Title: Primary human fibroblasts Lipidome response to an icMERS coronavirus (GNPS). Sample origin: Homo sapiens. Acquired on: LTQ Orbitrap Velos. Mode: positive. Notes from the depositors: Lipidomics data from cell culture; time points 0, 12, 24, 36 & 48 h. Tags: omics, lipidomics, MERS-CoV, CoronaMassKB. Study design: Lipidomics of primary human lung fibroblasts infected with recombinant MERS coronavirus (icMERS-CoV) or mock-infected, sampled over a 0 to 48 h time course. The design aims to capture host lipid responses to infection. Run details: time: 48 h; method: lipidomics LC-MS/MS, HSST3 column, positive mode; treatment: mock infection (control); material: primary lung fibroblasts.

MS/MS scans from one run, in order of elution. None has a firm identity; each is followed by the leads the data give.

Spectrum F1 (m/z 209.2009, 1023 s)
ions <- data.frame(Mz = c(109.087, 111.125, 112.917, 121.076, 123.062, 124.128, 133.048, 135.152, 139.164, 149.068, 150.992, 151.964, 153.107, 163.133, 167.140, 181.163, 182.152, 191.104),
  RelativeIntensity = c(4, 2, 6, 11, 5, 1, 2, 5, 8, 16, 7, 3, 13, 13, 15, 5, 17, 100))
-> No confident match or formula.

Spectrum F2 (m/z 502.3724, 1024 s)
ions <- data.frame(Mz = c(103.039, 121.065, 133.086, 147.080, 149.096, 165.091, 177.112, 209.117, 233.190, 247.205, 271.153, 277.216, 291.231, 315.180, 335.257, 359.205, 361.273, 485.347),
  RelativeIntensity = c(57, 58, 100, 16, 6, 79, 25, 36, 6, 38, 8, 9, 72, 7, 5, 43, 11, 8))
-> Tentatively CCCCCCCCCc1ccc(OCCOCCOCCOCCOCCOCCO)cc1 or a related isomer (C27H48O7, [M+NH4]+). Class: Benzene and substituted derivatives.
Assigned peaks: m/z 103.039 C4H7O3+ | m/z 121.065 C8H9O+ | m/z 147.080 C10H11O+ | m/z 149.096 C10H13O+ | m/z 165.091 C10H13O2+ | m/z 209.117 C12H17O3+ | m/z 233.190 C16H25O+ | m/z 247.205 C17H27O+ | m/z 271.153 C14H23O5+ | m/z 315.180 C16H27O6+ | m/z 359.205 C18H31O7+ | m/z 485.347 C27H49O7+ (loss of NH3)
Ranked candidates for C27H48O7 [M+NH4]+: CCCCCCCCCc1ccc(OCCOCCOCCOCCOCCOCCO)cc1 0.32 | CCCCCCC(C)(C)c1ccc(OCCOCCOCCOCCOCCOCCO)cc1 0.29 | CCC(C)CCC(CC)c1ccc(OCCOCCOCCOCCOCCOCCO)cc1 0.04 | not listed 0.35

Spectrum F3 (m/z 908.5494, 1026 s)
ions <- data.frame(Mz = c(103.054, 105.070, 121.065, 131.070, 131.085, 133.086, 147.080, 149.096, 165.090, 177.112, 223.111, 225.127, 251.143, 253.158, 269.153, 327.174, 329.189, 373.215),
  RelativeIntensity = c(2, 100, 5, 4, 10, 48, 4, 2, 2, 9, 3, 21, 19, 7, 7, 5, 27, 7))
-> Fragments with one fitting formula: 131.085 C10H11+, 121.065 C8H9O+, 105.070 C8H9+.

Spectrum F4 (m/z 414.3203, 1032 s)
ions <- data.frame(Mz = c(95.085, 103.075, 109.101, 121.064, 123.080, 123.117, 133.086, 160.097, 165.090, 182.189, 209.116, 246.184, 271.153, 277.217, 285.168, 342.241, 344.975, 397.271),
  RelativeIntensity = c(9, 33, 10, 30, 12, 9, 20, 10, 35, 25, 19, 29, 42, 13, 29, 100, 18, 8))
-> Composition C23H44NO5+; not identified further.
Assigned peaks: m/z 95.085 C7H11+ | m/z 103.075 C5H11O2+ | m/z 109.101 C8H13+ | m/z 121.064 C8H9O+ | m/z 123.080 C8H11O+ | m/z 123.117 C9H15+ | m/z 160.097 C7H14NO3+ | m/z 165.090 C10H13O2+ | m/z 182.189 C12H24N+ | m/z 209.116 C12H17O3+ | m/z 271.153 C14H23O5+ | m/z 285.168 C15H25O5+

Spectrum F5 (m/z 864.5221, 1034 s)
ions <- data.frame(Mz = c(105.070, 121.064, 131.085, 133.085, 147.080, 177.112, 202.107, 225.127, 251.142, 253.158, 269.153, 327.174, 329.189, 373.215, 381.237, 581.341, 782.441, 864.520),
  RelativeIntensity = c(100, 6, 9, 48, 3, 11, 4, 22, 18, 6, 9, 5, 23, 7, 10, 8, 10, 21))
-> Fragments with one fitting formula: 131.085 C10H11+, 105.070 C8H9+.

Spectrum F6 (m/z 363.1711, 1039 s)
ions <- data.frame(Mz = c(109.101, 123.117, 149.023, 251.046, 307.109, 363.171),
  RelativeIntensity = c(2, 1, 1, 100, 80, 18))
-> Likely formula C20H27O4P ([M+H]+, ion C20H28O4P+). Class: Organic phosphoric acids and derivatives.
Assigned peaks: m/z 251.046 C12H12O4P+ | m/z 307.109 C16H20O4P+ (loss of C4H8) | m/z 363.171 C20H28O4P+ precursor
Ranked candidates for C20H27O4P [M+H]+: bis(4-tert-butylphenyl) hydrogen phosphate, CC(C)(C)c1ccc(OP(=O)(O)Oc2ccc(C(C)(C)C)cc2)cc1 0.28 | bis(2-tert-butylphenyl) hydrogen phosphate, CC(C)(C)c1ccccc1OP(=O)(O)Oc1ccccc1C(C)(C)C 0.08 | not listed 0.64

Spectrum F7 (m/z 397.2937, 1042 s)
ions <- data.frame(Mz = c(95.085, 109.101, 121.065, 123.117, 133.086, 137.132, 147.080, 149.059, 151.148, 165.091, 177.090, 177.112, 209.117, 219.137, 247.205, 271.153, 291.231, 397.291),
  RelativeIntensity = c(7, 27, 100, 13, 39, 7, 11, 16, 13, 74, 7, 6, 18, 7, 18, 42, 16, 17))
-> Tentatively nonoxynol 4, CCCCCCCCCc1ccc(OCCOCCOCCOCCO)cc1 or a related isomer (C23H40O5, [M+H]+).
Assigned peaks: m/z 95.085 C7H11+ | m/z 109.101 C8H13+ | m/z 121.065 C8H9O+ | m/z 123.117 C9H15+ | m/z 137.132 C10H17+ | m/z 147.080 C10H11O+ | m/z 149.059 C9H9O2+ | m/z 151.148 C11H19+ | m/z 165.091 C10H13O2+ | m/z 177.090 C11H13O2+ | m/z 209.117 C12H17O3+ | m/z 247.205 C17H27O+ | m/z 271.153 C14H23O5+ | m/z 291.231 C19H31O2+ | m/z 397.291 C23H41O5+ precursor
Ranked candidates for C23H40O5 [M+H]+: nonoxynol 4, CCCCCCCCCc1ccc(OCCOCCOCCOCCO)cc1 0.05 | CCCCCCC(C)(C)c1ccc(OCCOCCOCCOCCO)cc1 0.05 | not listed 0.90

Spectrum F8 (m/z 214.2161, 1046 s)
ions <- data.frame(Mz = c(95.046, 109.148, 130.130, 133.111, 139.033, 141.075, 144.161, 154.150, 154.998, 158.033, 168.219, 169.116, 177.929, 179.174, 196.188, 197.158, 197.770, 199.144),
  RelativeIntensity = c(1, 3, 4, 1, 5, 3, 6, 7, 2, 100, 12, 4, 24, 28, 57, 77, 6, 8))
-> Ion formula probably C13H28NO+. A better scan would help confirm this. Much of the strong signal is not assigned to this ion.

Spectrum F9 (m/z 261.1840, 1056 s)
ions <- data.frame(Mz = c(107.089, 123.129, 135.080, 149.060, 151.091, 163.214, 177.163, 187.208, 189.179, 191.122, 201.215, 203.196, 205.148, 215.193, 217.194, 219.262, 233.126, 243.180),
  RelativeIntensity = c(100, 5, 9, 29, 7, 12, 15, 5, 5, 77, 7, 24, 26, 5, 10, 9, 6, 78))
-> Composition C17H25O2+; not identified further. A better scan would help confirm this. Much of the strong signal is not assigned to this ion.

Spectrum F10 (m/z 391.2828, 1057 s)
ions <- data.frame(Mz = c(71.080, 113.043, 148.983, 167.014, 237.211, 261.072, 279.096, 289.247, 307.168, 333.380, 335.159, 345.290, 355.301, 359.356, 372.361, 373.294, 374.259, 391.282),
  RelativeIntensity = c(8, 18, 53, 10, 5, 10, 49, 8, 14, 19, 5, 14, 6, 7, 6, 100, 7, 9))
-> Ion formula probably C24H39O4+. A better scan would help confirm this. Much of the strong signal is not assigned to this ion.

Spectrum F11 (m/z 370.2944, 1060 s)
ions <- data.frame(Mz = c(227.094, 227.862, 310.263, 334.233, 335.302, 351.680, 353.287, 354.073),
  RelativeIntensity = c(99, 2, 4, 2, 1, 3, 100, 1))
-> Ion formula probably C21H40NO4+. Much of the strong signal is not assigned to this ion.

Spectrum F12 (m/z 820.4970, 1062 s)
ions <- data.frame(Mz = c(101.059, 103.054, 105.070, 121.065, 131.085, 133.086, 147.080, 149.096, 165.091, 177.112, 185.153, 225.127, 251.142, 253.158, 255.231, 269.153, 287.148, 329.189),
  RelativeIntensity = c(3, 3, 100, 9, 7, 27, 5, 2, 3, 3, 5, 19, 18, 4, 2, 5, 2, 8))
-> Fragments with one fitting formula: 131.085 C10H11+, 105.070 C8H9+.

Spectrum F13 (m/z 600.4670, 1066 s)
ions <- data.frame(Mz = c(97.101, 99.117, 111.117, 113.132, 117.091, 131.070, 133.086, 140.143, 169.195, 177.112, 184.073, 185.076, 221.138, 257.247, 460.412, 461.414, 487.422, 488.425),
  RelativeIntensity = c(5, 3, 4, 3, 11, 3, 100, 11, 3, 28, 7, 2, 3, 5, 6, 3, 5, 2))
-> Tentatively Polidocanol, CCCCCCCCCCCCOCCOCCOCCOCCOCCOCCOCCOCCOCCO or a related isomer (C30H62O10, [M+NH4]+). Class: Organooxygen compounds.
Assigned peaks: m/z 97.101 C7H13+ | m/z 111.117 C8H15+ | m/z 117.091 C6H13O2+ | m/z 133.086 C6H13O3+ | m/z 177.112 C8H17O4+ | m/z 257.247 C16H33O2+
Ranked candidates for C30H62O10 [M+NH4]+: Polidocanol, CCCCCCCCCCCCOCCOCCOCCOCCOCCOCCOCCOCCOCCO 0.57 | not listed 0.43

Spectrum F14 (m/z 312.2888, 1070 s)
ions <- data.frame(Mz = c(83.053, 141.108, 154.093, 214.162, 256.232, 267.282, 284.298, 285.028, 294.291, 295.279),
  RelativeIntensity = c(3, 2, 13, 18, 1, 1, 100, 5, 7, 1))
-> Ion formula probably C19H38NO2+.

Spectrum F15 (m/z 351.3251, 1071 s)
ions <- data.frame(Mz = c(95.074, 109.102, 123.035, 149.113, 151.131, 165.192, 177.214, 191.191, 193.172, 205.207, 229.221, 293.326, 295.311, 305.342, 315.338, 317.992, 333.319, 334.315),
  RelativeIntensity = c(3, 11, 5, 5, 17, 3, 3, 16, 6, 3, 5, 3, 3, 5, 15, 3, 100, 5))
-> Ion formula probably C23H43O2+. A better scan would help confirm this.

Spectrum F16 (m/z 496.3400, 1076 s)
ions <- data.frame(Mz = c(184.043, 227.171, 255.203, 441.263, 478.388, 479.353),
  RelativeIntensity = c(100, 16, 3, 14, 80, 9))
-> Ion formula probably C24H51NO7P+. A better scan would help confirm this. Much of the strong signal is not assigned to this ion.

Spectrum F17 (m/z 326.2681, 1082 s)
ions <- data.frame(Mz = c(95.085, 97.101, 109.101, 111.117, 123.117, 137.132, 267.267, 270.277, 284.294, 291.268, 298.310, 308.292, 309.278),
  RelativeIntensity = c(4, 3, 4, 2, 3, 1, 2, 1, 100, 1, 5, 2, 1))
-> Ion formula probably C19H36NO3+. A better scan would help confirm this. Much of the strong signal is not assigned to this ion.

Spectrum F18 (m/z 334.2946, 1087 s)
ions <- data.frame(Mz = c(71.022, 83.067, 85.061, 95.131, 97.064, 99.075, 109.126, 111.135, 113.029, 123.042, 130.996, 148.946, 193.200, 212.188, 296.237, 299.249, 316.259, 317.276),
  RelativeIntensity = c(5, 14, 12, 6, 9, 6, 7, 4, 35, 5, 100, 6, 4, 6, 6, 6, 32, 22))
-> Ion formula probably C18H40NO4+. A better scan would help confirm this. Much of the strong signal is not assigned to this ion.

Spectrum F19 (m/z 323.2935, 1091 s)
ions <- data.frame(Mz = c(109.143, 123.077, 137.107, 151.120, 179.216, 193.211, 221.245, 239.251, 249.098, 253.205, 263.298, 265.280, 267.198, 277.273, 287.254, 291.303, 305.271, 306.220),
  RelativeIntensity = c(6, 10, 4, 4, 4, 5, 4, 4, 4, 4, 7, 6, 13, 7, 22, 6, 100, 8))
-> Composition C21H39O2+; not identified further. A better scan would help confirm this. Much of the strong signal is not assigned to this ion.

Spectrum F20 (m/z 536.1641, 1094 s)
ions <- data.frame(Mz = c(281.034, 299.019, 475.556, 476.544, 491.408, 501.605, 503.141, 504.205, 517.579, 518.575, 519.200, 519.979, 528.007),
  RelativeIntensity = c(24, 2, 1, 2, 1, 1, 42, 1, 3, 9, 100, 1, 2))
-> Reads as siloxane background ion. A better scan would help confirm this.

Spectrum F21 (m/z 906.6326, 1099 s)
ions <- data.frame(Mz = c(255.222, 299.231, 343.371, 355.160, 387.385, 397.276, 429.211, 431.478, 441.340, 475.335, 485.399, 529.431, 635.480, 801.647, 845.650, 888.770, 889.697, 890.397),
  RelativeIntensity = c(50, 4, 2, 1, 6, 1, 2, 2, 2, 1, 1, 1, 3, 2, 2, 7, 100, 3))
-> Ion formula probably C44H92NO17+. A better scan would help confirm this. Much of the strong signal is not assigned to this ion.

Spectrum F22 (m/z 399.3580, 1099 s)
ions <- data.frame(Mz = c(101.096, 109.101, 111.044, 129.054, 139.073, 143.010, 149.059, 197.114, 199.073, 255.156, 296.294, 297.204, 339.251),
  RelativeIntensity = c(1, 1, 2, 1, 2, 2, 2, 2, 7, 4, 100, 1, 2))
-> Likely pendecamaine, CCCCCCCCCCCCCCCC(=O)NCCC[N+](C)(C)CC(=O)[O-] or a close isomer (C23H46N2O3, [M+H]+).
Assigned peaks: m/z 296.294 C19H38NO+
Ranked candidates for C23H46N2O3 [M+H]+: pendecamaine, CCCCCCCCCCCCCCCC(=O)NCCC[N+](C)(C)CC(=O)[O-] 0.81 | not listed 0.19

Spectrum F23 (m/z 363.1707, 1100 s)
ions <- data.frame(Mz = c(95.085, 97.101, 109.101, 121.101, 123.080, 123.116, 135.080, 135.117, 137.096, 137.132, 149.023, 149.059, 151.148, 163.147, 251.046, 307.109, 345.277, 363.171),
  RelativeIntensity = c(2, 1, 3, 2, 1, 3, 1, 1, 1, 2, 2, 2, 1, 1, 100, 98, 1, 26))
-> Likely formula C20H27O4P ([M+H]+, ion C20H28O4P+). Class: Organic phosphoric acids and derivatives.
Assigned peaks: m/z 251.046 C12H12O4P+ | m/z 307.109 C16H20O4P+ (loss of C4H8) | m/z 363.171 C20H28O4P+ precursor
Ranked candidates for C20H27O4P [M+H]+: bis(4-tert-butylphenyl) hydrogen phosphate, CC(C)(C)c1ccc(OP(=O)(O)Oc2ccc(C(C)(C)C)cc2)cc1 0.28 | bis(2-tert-butylphenyl) hydrogen phosphate, CC(C)(C)c1ccccc1OP(=O)(O)Oc1ccccc1C(C)(C)C 0.08 | not listed 0.64

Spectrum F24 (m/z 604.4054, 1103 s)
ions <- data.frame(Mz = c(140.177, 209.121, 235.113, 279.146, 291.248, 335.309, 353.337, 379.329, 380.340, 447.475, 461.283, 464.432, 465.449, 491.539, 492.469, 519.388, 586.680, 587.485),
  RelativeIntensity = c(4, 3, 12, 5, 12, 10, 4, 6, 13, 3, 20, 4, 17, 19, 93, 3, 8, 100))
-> Ion formula probably C31H58NO10+. A better scan would help confirm this. Much of the strong signal is not assigned to this ion.

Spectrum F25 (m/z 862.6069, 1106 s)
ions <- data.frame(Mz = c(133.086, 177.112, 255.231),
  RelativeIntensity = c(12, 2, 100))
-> Tentatively CCCCCCCCCCCCCC(=O)OCCOCCOCCOCCOCCOCCOCCOCCOCCOCCOCCOCCOCCOCCO or a related isomer (C42H84O16, [M+NH4]+). Class: Fatty Acyls.
Assigned peaks: m/z 133.086 C6H13O3+ | m/z 255.231 C16H31O2+
Ranked candidates for C42H84O16 [M+NH4]+: CCCCCCCCCCCCCC(=O)OCCOCCOCCOCCOCCOCCOCCOCCOCCOCCOCCOCCOCCOCCO 0.45 | not listed 0.55
